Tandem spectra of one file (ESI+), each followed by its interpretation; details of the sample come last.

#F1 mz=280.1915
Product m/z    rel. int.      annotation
58.0650        84             C3H8N+
70.0651        62             C4H8N+
81.0699        110            C6H9+ (C10H17NO3 lost)
85.0282        142            C4H5O2+ (C12H21NO lost)
91.0541        1000           C7H7+ (C9H19NO3 lost)
100.0390       187            C4H6NO2+ (C12H20O lost)
109.0644       74             C7H9O+ (C9H17NO2 lost)
122.0713       151
123.0552       64
123.0790       73
125.0596       51             C7H9O2+ (C9H17NO lost)
127.0752       564            C7H11O2+ (C9H15NO lost)
136.1118       159            C9H14N+ (C7H12O3 lost)
138.0551       39
188.1274       40             C9H18NO3+ (C7H8 lost)
219.0570       52
220.0600       90
280.1917       160            C16H26NO3+ (precursor)
Result: Best ion formula, uncertain: C16H26NO3+. It comes off at 161 s.

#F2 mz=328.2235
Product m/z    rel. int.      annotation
69.0697        61             C5H9+
70.0650        316            C4H8N+
72.0807        236            C4H10N+
86.0963        1000           C5H12N+
89.0600        14
103.0387       41             C4H7O3+
107.0492       41             C7H7O+
108.0522       28
116.0706       818            C5H10NO2+
136.0757       91             C8H10NO+ (C8H20N2O3 lost)
137.0794       64
144.0808       26
185.1651       299            C10H21N2O+ (C6H9NO3 lost)
213.1600       33
Result: [M+H]+ of C16H29N3O4; a weak lead is Leu-Val-Pro, CC(C)CC(N)C(=O)NC(C(=O)N1CCCC1C(=O)O)C(C)C or something close to it. Class: Carboxylic acids and derivatives. It comes off at 168 s.
Ranked candidates for C16H29N3O4 [M+H]+: Ile-Val-Pro, CCC(C)C(N)C(=O)NC(C(=O)N1CCCC1C(=O)O)C(C)C, p=0.10 | Val-Ile-Pro, CCC(C)C(NC(=O)C(N)C(C)C)C(=O)N1CCCC1C(=O)O, p=0.08 | Leu-Val-Pro, CC(C)CC(N)C(=O)NC(C(=O)N1CCCC1C(=O)O)C(C)C, p=0.06 | Val-Leu-Pro, CC(C)CC(NC(=O)C(N)C(C)C)C(=O)N1CCCC1C(=O)O, p=0.04 | other, p=0.72

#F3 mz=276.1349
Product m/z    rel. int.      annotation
56.0493        47             C3H6N+
70.0649        46             C4H8N+
88.0391        75             C3H6NO2+ (C11H12N2O lost)
98.0597        30
100.1121       32
102.0549       73             C4H8NO2+ (C10H10N2O lost)
130.0651       244            C9H8N+ (C5H10N2O3 lost)
132.0807       356            C9H10N+ (C5H8N2O3 lost)
142.0648       33
144.0808       481            C10H10N+ (C4H8N2O3 lost)
159.0918       805            C10H11N2+ (C4H7NO3 lost)
160.0762       27
170.0604       189            C11H8NO+ (C3H10N2O2 lost)
174.1492       1000
184.1331       29
190.0269       37
205.0499       101
259.1085       67             C14H15N2O3+ (NH3 lost)
Result: The ion is C14H18N3O3+. Class: Carboxylic acids and derivatives. It comes off at 152 s.

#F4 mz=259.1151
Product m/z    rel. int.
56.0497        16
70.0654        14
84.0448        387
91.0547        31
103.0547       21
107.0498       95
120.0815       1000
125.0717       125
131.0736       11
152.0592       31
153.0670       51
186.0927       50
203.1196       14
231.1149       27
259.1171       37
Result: Small ions: 107.0498 C7H7O+, 84.0448 C4H6NO+. Often a marker: 84.0448 (glutamate or glutamine fragment); isomers are possible. It comes off at 157 s.

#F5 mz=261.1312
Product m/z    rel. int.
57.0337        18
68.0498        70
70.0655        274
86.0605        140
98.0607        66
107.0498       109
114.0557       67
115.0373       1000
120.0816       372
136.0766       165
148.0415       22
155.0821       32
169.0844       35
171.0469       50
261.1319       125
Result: Small ions: 107.0498 C7H7O+, 98.0607 C5H8NO+, 86.0605 C4H8NO+, 70.0655 C4H8N+, 68.0498 C4H6N+. Often a marker: 70.0655 (proline immonium); isomers are possible. It comes off at 147 s.

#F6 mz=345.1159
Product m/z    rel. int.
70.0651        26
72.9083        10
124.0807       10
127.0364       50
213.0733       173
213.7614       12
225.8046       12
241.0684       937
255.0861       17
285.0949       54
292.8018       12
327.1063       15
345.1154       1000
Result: Precursor loses C5H8O4 to 213.0733. Formula candidates: C13H22NaO9+ (75% of fragment height). The first would be C13H22O9 as [M+Na]+. If C13H22NaO9+: fragments: 285.0949 C11H18NaO7+, 241.0684 C9H14NaO6+, 213.0733 C8H14NaO5+, 127.0364 C4H8NaO3+. It comes off at 171 s.

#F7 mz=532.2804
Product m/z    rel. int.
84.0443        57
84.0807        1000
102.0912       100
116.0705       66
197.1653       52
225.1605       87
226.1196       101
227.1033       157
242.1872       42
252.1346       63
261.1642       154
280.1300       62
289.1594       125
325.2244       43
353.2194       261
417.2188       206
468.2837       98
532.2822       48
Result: Small ions: 116.0705 C5H10NO2+, 102.0912 C5H12NO+, 84.0807 C5H10N+, 84.0443 C4H6NO+. Often a marker: 84.0807 (lysine or pipecolate immonium); isomers are possible. It comes off at 164 s.

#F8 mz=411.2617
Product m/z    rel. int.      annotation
70.0649        485            C4H8N+
72.0805        93             C4H10N+
116.0703       174            C5H10NO2+
122.0714       15
123.0792       14
171.1492       85             C9H19N2O+
213.1236       1000           C10H17N2O3+ (C10H18N2O2 lost)
381.7049       11
Result: [M+H]+ of C20H34N4O5; probably CC(C)C(N)C(=O)NC(C(=O)N1CCCC1C(=O)N1CCCC1C(=O)O)C(C)C or a near isomer. Class: Polypeptides. It comes off at 153 s.
Ranked candidates for C20H34N4O5 [M+H]+: CC(C)C(N)C(=O)NC(C(=O)N1CCCC1C(=O)N1CCCC1C(=O)O)C(C)C, p=0.75 | other, p=0.25

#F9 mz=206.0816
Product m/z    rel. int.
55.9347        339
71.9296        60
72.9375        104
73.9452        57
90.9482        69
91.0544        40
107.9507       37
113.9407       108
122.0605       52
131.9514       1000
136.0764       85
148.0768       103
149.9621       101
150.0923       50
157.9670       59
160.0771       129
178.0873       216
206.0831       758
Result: Precursor loses CO to 178.0873. Small ions: 122.0605 C7H8NO+. It comes off at 162 s.

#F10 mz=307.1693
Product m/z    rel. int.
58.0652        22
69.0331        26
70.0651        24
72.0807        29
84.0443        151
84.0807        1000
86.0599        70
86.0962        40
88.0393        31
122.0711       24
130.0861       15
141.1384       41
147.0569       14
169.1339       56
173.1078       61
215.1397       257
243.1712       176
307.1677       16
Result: Formula candidates: C13H27N2O4S+ (92% of fragment height). The first would be C13H26N2O4S as [M+H]+. If C13H27N2O4S+: assigned ions: 243.1712 C12H23N2O3+, 215.1397 C10H19N2O3+, 173.1078 C11H13N2+, 169.1339 C9H17N2O+, 141.1384 C8H17N2+, 86.0599 C4H8NO+, 84.0807 C5H10N+, 84.0443 C4H6NO+. It comes off at 151 s.

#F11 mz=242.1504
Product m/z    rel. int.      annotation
56.0493        10
69.0696        10
84.0442        637            C4H6NO+ (C7H14N2O2 lost)
86.0962        1000           C5H12N+ (C6H8N2O3 lost)
113.0708       20
129.0657       61             C5H9N2O2+ (C6H11NO lost)
141.0658       30
152.1071       16
169.1337       10
197.1286       180            C10H17N2O2+ (CH3NO lost)
225.1239       56             C11H17N2O3+ (NH3 lost)
Result: [M+H]+ of C11H19N3O3; a weak lead is CC(C)CC1NC(=O)C(CCC(N)=O)NC1=O or something close to it. Class: Carboxylic acids and derivatives. It comes off at 154 s.
Ranked candidates for C11H19N3O3 [M+H]+: CC(C)CC1NC(=O)C(CCC(N)=O)NC1=O, p=0.63 | other, p=0.37

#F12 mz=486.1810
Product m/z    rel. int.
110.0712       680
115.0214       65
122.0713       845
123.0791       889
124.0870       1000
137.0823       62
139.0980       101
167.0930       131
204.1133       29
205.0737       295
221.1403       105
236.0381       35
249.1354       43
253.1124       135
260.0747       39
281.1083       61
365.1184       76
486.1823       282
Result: Small ions: 137.0823 C6H9N4+, 124.0870 C6H10N3+, 122.0713 C6H8N3+, 110.0712 C5H8N3+. Often a marker: 110.0712 (histidine immonium); isomers are possible. Formula candidates: C23H28N5O5S+ (100% of fragment height). It comes off at 170 s.

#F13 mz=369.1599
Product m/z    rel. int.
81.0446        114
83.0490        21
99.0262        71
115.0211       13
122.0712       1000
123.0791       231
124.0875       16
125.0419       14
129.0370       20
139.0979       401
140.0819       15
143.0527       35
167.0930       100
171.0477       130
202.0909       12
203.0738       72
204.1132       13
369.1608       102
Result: Small ions: 139.0979 C6H11N4+, 122.0712 C6H8N3+, 81.0446 C4H5N2+. Formula candidates: C16H25N4O4S+ (98% of fragment height). It comes off at 158 s.

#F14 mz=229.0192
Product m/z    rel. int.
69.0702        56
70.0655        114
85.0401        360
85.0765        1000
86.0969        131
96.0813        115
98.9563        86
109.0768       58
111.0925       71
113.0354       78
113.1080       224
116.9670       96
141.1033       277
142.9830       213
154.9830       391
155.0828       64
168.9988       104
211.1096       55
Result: Precursor loses C2H4O2 to 168.9988. It comes off at 162 s.

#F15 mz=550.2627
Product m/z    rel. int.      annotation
110.0718       1000           C5H8N3+
137.0714       42             C7H9N2O+
165.0663       44             C8H9N2O2+
193.0621       62
209.1055       80
227.1157       414
235.0847       292
294.1228       46             C17H16N3O2+
304.1069       434
322.1175       278
389.1968       76
407.2076       94
415.2125       140            C23H25N7O+•
417.1929       193
435.2027       141
443.2084       123
532.2562       202
550.2670       66             C24H36N7O8+ (precursor)
Result: Likely formula C24H35N7O8 ([M+H]+, ion C24H36N7O8+). A better scan would help confirm this. It comes off at 169 s.

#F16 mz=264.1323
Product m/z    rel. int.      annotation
59.0603        29
81.0446        208            C4H5N2+ (C7H14NNaO3 lost)
82.0524        29
99.0262        23
110.0712       21
115.0450       59
116.0529       41
122.0712       647            C6H8N3+ (C5H11NaO3 lost)
123.0791       1000           C6H9N3+•
126.0374       26
137.0824       17
144.0480       31
149.0822       32
174.1029       47             C10H12N3+ (CH7NaO3 lost)
179.0639       20
191.1299       31
220.0909       67
237.1176       47
Result: [M+Na]+ of C11H19N3O3; a weak lead is CC(C)CC1NC(=O)C(CCC(N)=O)NC1=O or something close to it. Class: Carboxylic acids and derivatives. This ion alone may not settle the call. It comes off at 154 s.

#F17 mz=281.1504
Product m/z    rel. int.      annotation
57.0701        65             C4H9+
63.9972        48
69.0332        70             C4H5O+
84.0807        183            C5H10N+ (C9H11NO4 lost)
122.0711       180
123.0789       204
130.0860       57             C6H12NO2+ (C8H9NO2 lost)
147.0918       1000           C9H11N2+ (C5H10O4 lost)
281.1516       266            C14H21N2O4+ (precursor)
Result: The ion is C14H21N2O4+. A better scan would help confirm this. It comes off at 158 s.

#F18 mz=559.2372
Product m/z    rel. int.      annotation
115.0211       119            C5H7OS+
122.0712       924            C6H8N3+
123.0790       63
124.0868       54             C6H10N3+
139.0979       65             C6H11N4+
149.0742       389            C5H13N2OS+
167.0928       125            C7H11N4O+
253.1117       118            C11H17N4OS+
261.1271       66
263.0903       162            C14H15O5+
270.1385       282            C11H20N5OS+
281.1075       46
315.0944       66
358.1368       74             C14H24N5O2S2+
411.1632       87
412.1474       288            C17H26N5O3S2+ (C6H13NO3 lost)
429.1736       1000           C17H29N6O3S2+ (C6H10O3 lost)
559.2358       385            C23H39N6O6S2+ (precursor)
Result: Likely formula C23H38N6O6S2 ([M+H]+, ion C23H39N6O6S2+). It comes off at 164 s.
Ranked candidates for C23H38N6O6S2 [M+H]+: CC(=C(CCO)SSCCNC(=O)CCNC(=O)C(O)C(C)(C)CO)N(C=O)Cc1cnc(C)nc1N (in silico), p=0.10 | other, p=0.90

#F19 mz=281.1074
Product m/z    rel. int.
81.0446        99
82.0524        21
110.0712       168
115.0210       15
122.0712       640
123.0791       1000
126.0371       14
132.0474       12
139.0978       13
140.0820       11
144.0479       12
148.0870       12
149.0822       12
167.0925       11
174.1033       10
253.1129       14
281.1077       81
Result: Formula candidates: C12H17N4O2S+ (97% of fragment height). The first would be C12H16N4O2S as [M+H]+. If C12H17N4O2S+: fragments: 122.0712 C6H8N3+, 110.0712 C5H8N3+, 81.0446 C4H5N2+. It comes off at 147 s.

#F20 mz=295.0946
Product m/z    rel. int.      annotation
81.0444        31
86.0961        78
92.0492        24
106.0398       25
108.0554       219            C5H6N3+ (C9H5N3O2 lost)
120.0442       1000           C7H6NO+ (C7H5N5O lost)
124.0505       25
134.0347       14
148.0617       17
176.0568       898            C7H6N5O+ (C7H5NO lost)
295.0947       136            C14H11N6O2+ (precursor)
Result: The ion is C14H11N6O2+. Class: Pteridines and derivatives. It comes off at 152 s.
Ranked candidates for C14H12N6O3 [M+H-H2O]+: Pteroic acid, Nc1nc(O)c2nc(CNc3ccc(C(=O)O)cc3)cnc2n1, p=0.30 | other, p=0.70

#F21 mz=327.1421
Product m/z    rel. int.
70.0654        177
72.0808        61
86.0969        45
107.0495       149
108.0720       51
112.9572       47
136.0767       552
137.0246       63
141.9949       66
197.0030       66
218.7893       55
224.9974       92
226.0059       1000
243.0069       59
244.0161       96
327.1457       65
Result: Small ions: 107.0495 C7H7O+, 72.0808 C4H10N+, 70.0654 C4H8N+. Often a marker: 70.0654 (proline immonium); isomers are possible. It comes off at 170 s.

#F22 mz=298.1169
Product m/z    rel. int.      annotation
70.0650        560            C4H8N+
84.0805        76             C5H10N+
86.0964        264            C5H12N+
98.0961        172            C6H12N+
99.0552        261            C4H7N2O+ (C10H10NNaO2 lost)
100.0757       99             C5H10NO+ (C9H7N2NaO2 lost)
110.0721       62             C5H8N3+ (C9H9NaO3 lost)
114.0549       325            C5H8NO2+ (C9H9N2NaO lost)
116.0707       884            C5H10NO2+ (C9H7N2NaO lost)
127.1234       83
128.0706       1000           C6H10NO2+ (C8H7N2NaO lost)
136.0620       432
139.0870       179            C7H11N2O+ (C7H6NNaO2 lost)
185.0926       782            C8H13N2O3+ (C6H4NNa lost)
204.8272       52
224.8029       57
298.1177       572            C14H17N3NaO3+ (precursor)
Result: [M+Na]+ of C14H17N3O3; a weak lead is tryptophylalanine, CC(NC(=O)C(N)Cc1c[nH]c2ccccc12)C(=O)O or something close to it. Class: Carboxylic acids and derivatives. This ion alone may not settle the call. It comes off at 157 s.

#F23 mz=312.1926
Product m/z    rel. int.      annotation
58.0649        64             C3H8N+
70.0648        429            C4H8N+
72.0805        43             C4H10N+
86.0598        35
86.0961        92             C5H12N+
98.0961        109            C6H12N+
110.0711       34
112.1118       177            C7H14N+
113.0707       99             C5H9N2O+ (C10H17NO3 lost)
114.0547       65             C5H8NO2+ (C10H18N2O2 lost)
116.0703       413            C5H10NO2+ (C10H16N2O2 lost)
141.1388       43             C8H17N2+ (C7H9NO4 lost)
142.0861       47             C7H12NO2+ (C8H14N2O2 lost)
144.0648       30
153.1021       245            C8H13N2O+ (C7H13NO3 lost)
169.1335       340            C9H17N2O+ (C6H9NO3 lost)
197.1282       133            C10H17N2O2+ (C5H9NO2 lost)
199.1078       1000           C9H15N2O3+ (C6H11NO lost)
Result: Likely formula C15H25N3O4 ([M+H]+, ion C15H26N3O4+). Class: Carboxylic acids and derivatives. It comes off at 172 s.
Ranked candidates for C15H25N3O4 [M+H]+: CC(C)CC1NC(C)N(CC(=O)N2CCCC2C(=O)O)C1=O (in silico), p=0.14 | CC=C(NC(=O)C(N)CC(C)C)C(=O)N1CCCC1C(=O)O (in silico), p=0.03 | other, p=0.83

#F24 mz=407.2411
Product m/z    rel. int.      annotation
65.0250        28
70.0649        46             C4H8N+
81.0445        49             C4H5N2+
110.0712       30
116.0705       429            C5H10NO2+
122.0712       1000           C6H8N3+
124.0870       31
127.1594       29
137.0244       30
150.0544       29
173.0923       208            C7H13N2O3+
286.1761       68             C13H24N3O4+ (C6H7N3 lost)
407.2442       86             C19H31N6O4+ (precursor)
Result: Best ion formula, uncertain: C19H31N6O4+. This ion alone may not settle the call. It comes off at 147 s.

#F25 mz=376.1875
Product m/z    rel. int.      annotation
70.0648        1000           C4H8N+
116.0702       205            C5H10NO2+
136.0754       243            C8H10NO+
213.1232       57             C10H17N2O3+ (C9H9NO2 lost)
233.1285       454            C13H17N2O2+ (C6H9NO3 lost)
261.1236       71             C14H17N2O3+ (C5H9NO2 lost)
279.1343       31
Result: [M+H]+ of C19H25N3O5; probably Tyr-Pro-Pro, NC(Cc1ccc(O)cc1)C(=O)N1CCCC1C(=O)N1CCCC1C(=O)O or a near isomer. Class: Polypeptides. It comes off at 145 s.
Ranked candidates for C19H25N3O5 [M+H]+: Tyr-Pro-Pro, NC(Cc1ccc(O)cc1)C(=O)N1CCCC1C(=O)N1CCCC1C(=O)O, p=0.74 | other, p=0.26

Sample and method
Species: Burkholderia
MS platform: Orbitrap ID-X
This injection: method: Orbitrap ID-X LC-MS/MS; medium: M9; extract: butanol
Dataset: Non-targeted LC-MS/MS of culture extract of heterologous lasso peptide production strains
